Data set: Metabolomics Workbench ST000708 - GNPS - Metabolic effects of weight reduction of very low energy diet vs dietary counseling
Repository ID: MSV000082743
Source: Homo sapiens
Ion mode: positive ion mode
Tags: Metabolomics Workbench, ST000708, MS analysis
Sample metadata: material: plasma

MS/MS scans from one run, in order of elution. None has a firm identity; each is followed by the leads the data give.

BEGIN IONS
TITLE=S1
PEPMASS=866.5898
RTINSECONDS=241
184.074 124 C5H15NO4P+
683.493 8
683.520 22
700.470 10
738.518 13
807.519 36 C45H76O10P+ loss of C3H9N
830.571 324 C48H81NO8P+ loss of 2 H2O
848.580 375 C48H83NO9P+ loss of H2O
866.587 999 C48H85NO10P+ (precursor)
END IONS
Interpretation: Tentatively the lipid PC 40:6;O2 (C48H84NO10P, [M+H]+). Confidence 0.58.

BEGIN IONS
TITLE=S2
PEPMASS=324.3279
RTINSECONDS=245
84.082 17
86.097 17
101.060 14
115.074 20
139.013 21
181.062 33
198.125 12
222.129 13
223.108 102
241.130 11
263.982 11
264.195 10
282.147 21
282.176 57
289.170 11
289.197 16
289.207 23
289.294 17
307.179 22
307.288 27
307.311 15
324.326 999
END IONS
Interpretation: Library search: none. Formula: undetermined. Fragments with one fitting formula: 101.060 C5H9O2+, 86.097 C5H12N+. Commonly read as 86.097 (leucine or isoleucine immonium), though other structures fit.

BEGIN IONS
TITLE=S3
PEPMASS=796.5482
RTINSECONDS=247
184.073 162
613.479 61
737.471 100 C39H71NaO9P+ loss of C3H9N
778.538 598 C42H78NNaO8P+ loss of H2O
796.547 999 C42H80NNaO9P+ (precursor)
END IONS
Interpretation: Tentatively the lipid PC 34:2;O (C42H80NO9P, [M+Na]+). This ion alone may not settle the call. Confidence 0.60.

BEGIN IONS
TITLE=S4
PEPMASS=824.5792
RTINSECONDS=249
184.073 172 C5H15NO4P+
641.497 11
674.438 28 C35H65NO9P+ loss of C11H18
765.489 22
788.543 16
806.565 539 C46H81NO8P+ loss of H2O
824.575 999 C46H83NO9P+ (precursor)
END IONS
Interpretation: Ion formula probably C46H83NO9P+. Confidence 0.59.

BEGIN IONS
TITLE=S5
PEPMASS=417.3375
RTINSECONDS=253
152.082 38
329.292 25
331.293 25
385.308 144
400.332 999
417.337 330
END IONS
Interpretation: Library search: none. Tentative formulas, best first: C27H45O3+, score 0.41.

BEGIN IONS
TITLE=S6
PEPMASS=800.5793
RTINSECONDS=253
184.072 215 C5H15NO4P+
764.555 72 C44H79NO7P+ loss of 2 H2O
782.565 999 C44H81NO8P+ loss of H2O
800.569 919
END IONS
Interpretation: Ion formula probably C44H83NO9P+. Confidence 0.80.

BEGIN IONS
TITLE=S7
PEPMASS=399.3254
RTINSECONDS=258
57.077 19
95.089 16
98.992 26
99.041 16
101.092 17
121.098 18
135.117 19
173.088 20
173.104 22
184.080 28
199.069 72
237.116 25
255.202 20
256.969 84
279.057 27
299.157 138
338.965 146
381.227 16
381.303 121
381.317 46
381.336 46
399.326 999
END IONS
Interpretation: Ion formula probably C27H43O2+.

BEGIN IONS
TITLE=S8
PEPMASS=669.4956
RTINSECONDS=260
146.980 9
464.432 7
486.430 208
610.421 319 C32H62NNaO6P+ loss of C3H9N
669.492 999 C35H71N2NaO6P+ (precursor)
END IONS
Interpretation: Likely formula C35H71N2O6P ([M+Na]+, ion C35H71N2NaO6P+). Class: Sphingolipids. Confidence 0.84.
